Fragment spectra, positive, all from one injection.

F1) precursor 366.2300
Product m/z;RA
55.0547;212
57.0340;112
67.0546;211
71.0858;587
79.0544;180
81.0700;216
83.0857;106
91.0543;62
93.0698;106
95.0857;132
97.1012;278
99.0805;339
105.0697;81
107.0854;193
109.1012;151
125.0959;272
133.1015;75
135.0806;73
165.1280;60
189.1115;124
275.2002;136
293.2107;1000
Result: Fragments with one fitting formula: 165.1280 C11H17O+, 135.0806 C9H11O+, 133.1015 C10H13+, 125.0959 C8H13O+, 109.1012 C8H13+, 107.0854 C8H11+, 105.0697 C8H9+, 99.0805 C6H11O+, 97.1012 C7H13+, 95.0857 C7H11+, 93.0698 C7H9+, 91.0543 C7H7+, 83.0857 C6H11+, 81.0700 C6H9+, 79.0544 C6H7+, 71.0858 C5H11+, 67.0546 C5H7+, 57.0340 C3H5O+, 55.0547 C4H7+. RT = 332 s

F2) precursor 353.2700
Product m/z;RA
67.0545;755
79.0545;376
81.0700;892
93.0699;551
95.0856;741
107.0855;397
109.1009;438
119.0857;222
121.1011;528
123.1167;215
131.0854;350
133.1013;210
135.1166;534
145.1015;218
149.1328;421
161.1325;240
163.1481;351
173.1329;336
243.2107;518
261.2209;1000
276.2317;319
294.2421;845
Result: A weak lead: MG 18:3, C21H36O4, [M+H]+. (p = 0.57). RT = 334 s.
Peaks: m/z 67.0545 C5H7+ | m/z 79.0545 C6H7+ | m/z 81.0700 C6H9+ | m/z 93.0699 C7H9+ | m/z 95.0856 C7H11+ | m/z 107.0855 C8H11+ | m/z 109.1009 C8H13+ | m/z 119.0857 C9H11+ | m/z 121.1011 C9H13+ | m/z 123.1167 C9H15+ | m/z 131.0854 C10H11+ | m/z 133.1013 C10H13+ | m/z 135.1166 C10H15+ | m/z 145.1015 C11H13+ | m/z 149.1328 C11H17+ | m/z 161.1325 C12H17+ | m/z 163.1481 C12H19+ | m/z 173.1329 C13H17+ | m/z 243.2107 C18H27+ | m/z 261.2209 C18H29O+ (C3H8O3 lost)

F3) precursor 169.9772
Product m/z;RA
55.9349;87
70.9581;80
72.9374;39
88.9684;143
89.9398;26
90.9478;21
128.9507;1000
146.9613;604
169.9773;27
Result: Likely inorganic or metal-containing ion. (p = 0.80). RT = 334 s

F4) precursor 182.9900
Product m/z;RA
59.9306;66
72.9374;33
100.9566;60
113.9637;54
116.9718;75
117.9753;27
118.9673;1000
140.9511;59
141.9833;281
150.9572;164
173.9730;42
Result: Likely inorganic or metal-containing ion. (p = 0.80). RT = 334 s

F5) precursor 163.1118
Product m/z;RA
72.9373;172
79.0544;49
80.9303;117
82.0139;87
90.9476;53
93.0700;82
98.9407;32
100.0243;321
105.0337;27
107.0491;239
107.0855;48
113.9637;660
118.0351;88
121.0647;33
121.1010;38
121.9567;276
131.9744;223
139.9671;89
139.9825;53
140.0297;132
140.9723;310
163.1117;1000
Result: Ion formula C11H15O+; adduct and structure open. A better scan would help confirm this. Much of the strong signal is not assigned to this ion. RT = 335 s

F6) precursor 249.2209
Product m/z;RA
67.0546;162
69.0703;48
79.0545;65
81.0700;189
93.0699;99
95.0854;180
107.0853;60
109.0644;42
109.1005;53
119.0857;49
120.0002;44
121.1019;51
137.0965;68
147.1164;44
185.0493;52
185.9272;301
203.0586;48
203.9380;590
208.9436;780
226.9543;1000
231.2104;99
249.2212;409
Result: Ion formula C17H29O+; adduct and structure open. A better scan would help confirm this. Much of the strong signal is not assigned to this ion. RT = 337 s

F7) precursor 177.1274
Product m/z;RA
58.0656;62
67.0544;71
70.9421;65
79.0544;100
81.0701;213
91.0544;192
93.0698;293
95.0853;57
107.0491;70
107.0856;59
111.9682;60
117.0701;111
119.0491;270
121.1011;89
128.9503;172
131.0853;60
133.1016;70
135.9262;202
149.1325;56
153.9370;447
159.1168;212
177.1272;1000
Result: Ion formula C12H17O+; adduct and structure open. (p = 1.00). RT = 339 s.
Peaks: m/z 67.0544 C5H7+ | m/z 79.0544 C6H7+ (C6H10O lost) | m/z 81.0701 C6H9+ (C6H8O lost) | m/z 91.0544 C7H7+ (C5H10O lost) | m/z 93.0698 C7H9+ (C5H8O lost) | m/z 95.0853 C7H11+ (C5H6O lost) | m/z 107.0491 C7H7O+ (C5H10 lost) | m/z 107.0856 C8H11+ (C4H6O lost) | m/z 117.0701 C9H9+ (C3H8O lost) | m/z 119.0491 C8H7O+ (C4H10 lost) | m/z 121.1011 C9H13+ (C3H4O lost) | m/z 131.0853 C10H11+ (C2H6O lost) | m/z 133.1016 C10H13+ (C2H4O lost) | m/z 149.1325 C11H17+ (CO lost) | m/z 159.1168 C12H15+ (H2O lost) | m/z 177.1272 C12H17O+ precursor

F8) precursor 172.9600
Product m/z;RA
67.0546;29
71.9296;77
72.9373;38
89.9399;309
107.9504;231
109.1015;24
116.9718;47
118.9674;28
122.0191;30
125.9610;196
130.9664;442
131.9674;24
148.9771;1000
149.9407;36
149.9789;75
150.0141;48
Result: Likely inorganic or metal-containing ion. (p = 0.80). RT = 341 s

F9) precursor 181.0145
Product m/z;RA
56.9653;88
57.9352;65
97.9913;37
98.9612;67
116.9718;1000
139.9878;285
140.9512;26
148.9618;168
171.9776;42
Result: Likely inorganic or metal-containing ion. (p = 0.80). RT = 342 s

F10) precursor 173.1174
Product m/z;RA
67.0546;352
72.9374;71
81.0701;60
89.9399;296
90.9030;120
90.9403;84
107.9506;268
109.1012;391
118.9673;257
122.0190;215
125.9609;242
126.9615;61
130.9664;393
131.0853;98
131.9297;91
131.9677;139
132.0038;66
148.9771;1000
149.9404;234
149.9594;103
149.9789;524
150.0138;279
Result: Best ion formula, uncertain: C9H17O3+. A better scan would help confirm this. Much of the strong signal is not assigned to this ion. RT = 343 s

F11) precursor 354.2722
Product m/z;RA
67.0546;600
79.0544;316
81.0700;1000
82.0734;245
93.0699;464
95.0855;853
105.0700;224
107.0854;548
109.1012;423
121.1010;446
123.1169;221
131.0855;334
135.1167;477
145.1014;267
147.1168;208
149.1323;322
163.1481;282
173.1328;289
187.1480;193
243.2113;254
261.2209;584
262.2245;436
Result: Likely the lipid MG 18:3 (C21H36O4, [M+H]+). The selected precursor is its M+1 isotope peak. (p = 0.73). RT = 348 s

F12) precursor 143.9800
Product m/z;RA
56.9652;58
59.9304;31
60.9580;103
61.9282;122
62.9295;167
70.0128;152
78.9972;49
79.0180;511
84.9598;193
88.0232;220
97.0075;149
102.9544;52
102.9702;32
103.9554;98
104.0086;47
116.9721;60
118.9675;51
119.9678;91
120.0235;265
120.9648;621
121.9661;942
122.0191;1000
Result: Likely inorganic or metal-containing ion. (p = 0.80). RT = 348 s

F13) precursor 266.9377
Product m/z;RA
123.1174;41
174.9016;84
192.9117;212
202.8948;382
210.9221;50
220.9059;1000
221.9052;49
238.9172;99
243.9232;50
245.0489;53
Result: Likely inorganic or metal-containing ion. (p = 0.80). RT = 349 s

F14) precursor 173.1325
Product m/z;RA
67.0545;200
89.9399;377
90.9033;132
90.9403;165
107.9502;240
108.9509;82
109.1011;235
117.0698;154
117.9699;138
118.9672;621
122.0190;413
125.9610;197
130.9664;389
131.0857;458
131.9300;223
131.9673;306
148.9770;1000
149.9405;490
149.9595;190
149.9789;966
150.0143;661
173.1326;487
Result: Ion formula C13H17+; adduct and structure open. A better scan would help confirm this. Much of the strong signal is not assigned to this ion. RT = 350 s

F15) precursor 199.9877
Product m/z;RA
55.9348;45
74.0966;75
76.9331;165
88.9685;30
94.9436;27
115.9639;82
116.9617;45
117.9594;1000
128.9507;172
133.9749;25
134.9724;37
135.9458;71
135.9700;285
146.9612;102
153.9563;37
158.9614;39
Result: Likely inorganic or metal-containing ion. (p = 0.80). RT = 351 s

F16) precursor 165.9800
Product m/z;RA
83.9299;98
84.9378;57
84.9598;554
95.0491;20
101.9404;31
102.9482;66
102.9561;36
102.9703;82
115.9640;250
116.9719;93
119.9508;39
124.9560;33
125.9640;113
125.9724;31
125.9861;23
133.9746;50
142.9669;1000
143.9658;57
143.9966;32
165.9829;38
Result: Likely inorganic or metal-containing ion. (p = 0.80). RT = 351 s

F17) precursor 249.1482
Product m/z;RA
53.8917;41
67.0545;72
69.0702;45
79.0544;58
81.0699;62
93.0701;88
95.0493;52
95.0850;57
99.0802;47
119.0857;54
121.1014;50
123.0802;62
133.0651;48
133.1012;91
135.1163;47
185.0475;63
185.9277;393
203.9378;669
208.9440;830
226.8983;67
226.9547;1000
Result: Best ion formula, uncertain: C15H21O3+. This spectrum alone may not be enough to confirm it. Much of the strong signal is not assigned to this ion. RT = 351 s

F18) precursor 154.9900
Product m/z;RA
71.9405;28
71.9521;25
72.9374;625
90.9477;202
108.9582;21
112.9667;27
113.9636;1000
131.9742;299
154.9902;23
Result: Likely inorganic or metal-containing ion. (p = 0.80). RT = 352 s

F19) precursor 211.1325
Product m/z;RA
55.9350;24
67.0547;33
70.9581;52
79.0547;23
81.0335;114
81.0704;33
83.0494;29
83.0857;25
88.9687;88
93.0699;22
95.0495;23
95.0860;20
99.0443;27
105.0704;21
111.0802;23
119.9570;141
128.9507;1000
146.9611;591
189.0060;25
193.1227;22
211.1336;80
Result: C12H19O3+; most likely C12H18O3 as [M+H]+. No structure assigned. Much of the strong signal is not assigned to this ion. RT = 355 s

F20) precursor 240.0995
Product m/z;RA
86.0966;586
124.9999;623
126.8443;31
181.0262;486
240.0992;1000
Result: Tentatively C[N+](C)(C)CCOP(=O)(O)OCCC=O or a related isomer (C8H19NO5P, [M]+). (p = 0.50). RT = 356 s.
Possible structures (probability): Glycero-3-phosphocholine, C[N+](C)(C)CCOP(=O)([O-])OCC(O)CO as [M+H-H2O]+ (30%) | C[N+](C)(C)CCOP(=O)(O)OCCC=O as [M]+ (21%) | C[N+](C)(C)CCOP(=O)([O-])OCC1CO1 as [M+H]+ (6%) | 2-oxopropyl 2-(trimethylazaniumyl)ethyl phosphate, CC(=O)COP(=O)([O-])OCC[N+](C)(C)C as [M]+ (6%) | not listed (37%)
Peaks: m/z 86.0966 C5H12N+ | m/z 124.9999 C2H6O4P+ | m/z 181.0262 C5H10O5P+ (C3H9N lost) | m/z 240.0992 C8H19NO5P+ precursor

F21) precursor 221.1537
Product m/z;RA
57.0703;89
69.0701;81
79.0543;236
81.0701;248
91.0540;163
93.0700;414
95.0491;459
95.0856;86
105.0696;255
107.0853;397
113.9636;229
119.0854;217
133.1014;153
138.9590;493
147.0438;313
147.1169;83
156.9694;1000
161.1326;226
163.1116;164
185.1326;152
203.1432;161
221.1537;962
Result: Ion formula C14H21O2+; adduct and structure open. (p = 1.00). RT = 357 s.
Peaks: m/z 57.0703 C4H9+ | m/z 69.0701 C5H9+ | m/z 79.0543 C6H7+ | m/z 81.0701 C6H9+ | m/z 91.0540 C7H7+ | m/z 93.0700 C7H9+ | m/z 95.0491 C6H7O+ | m/z 95.0856 C7H11+ | m/z 105.0696 C8H9+ | m/z 107.0853 C8H11+ | m/z 119.0854 C9H11+ | m/z 133.1014 C10H13+ (C4H8O2 lost) | m/z 147.1169 C11H15+ (C3H6O2 lost) | m/z 161.1326 C12H17+ (C2H4O2 lost) | m/z 163.1116 C11H15O+ (C3H6O lost) | m/z 185.1326 C14H17+ (2 H2O lost) | m/z 203.1432 C14H19O+ (H2O lost) | m/z 221.1537 C14H21O2+ precursor

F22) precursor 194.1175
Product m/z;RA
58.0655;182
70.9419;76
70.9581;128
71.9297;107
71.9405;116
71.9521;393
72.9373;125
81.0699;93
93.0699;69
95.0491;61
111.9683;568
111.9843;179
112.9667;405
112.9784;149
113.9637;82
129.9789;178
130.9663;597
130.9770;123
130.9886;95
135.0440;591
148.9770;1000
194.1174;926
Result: Ion formula C11H16NO2+; adduct and structure open. Much of the strong signal is not assigned to this ion. RT = 358 s

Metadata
Species: Mus musculus
Instrument: Q Exactive
Sex: female
Method: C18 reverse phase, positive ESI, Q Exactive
Extract: methanol-water (1:1)
Data set: ABX 3D Mouse Plates 17-21
Accession: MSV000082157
